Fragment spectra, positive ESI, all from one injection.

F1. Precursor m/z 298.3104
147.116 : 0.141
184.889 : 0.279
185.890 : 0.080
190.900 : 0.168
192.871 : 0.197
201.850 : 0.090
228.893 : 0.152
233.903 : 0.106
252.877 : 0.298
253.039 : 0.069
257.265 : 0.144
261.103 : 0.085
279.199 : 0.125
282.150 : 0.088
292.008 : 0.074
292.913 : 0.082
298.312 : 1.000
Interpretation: Best ion formula, uncertain: C19H40NO+. Much of the strong signal is not assigned to this ion. It comes off at 8.9 min.

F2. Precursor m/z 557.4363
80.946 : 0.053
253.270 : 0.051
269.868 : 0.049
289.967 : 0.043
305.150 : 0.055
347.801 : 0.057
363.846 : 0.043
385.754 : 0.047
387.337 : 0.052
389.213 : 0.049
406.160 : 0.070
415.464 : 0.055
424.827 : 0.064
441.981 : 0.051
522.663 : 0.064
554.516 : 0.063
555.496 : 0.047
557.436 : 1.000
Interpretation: Best ion formula, uncertain: C30H62NaO7+. Another ion of the same compound would help confirm this. It comes off at 8.9 min.

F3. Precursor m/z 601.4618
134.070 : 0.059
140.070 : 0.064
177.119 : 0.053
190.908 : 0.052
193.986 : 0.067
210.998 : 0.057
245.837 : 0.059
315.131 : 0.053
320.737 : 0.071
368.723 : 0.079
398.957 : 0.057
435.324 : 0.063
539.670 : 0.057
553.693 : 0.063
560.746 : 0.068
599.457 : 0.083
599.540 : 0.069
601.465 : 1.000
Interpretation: Best ion formula, uncertain: C32H66NaO8+. Another ion of the same compound would help confirm this. It comes off at 8.9 min.

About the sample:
Species named by the depositors: Homo sapiens
Mass spectrometer: maXis
Preparation in this study: Products extracted in 50:50 ethanol/water, dried, resuspended with internal standards (fluconazole, amitriptyline); UPLC C18 column, maXis Q-TOF, positive ESI, data-dependent MS/MS, m/z 80-2000.
Material: personal beauty product
Method: UPLC-Q-TOF maXis positive mode
Data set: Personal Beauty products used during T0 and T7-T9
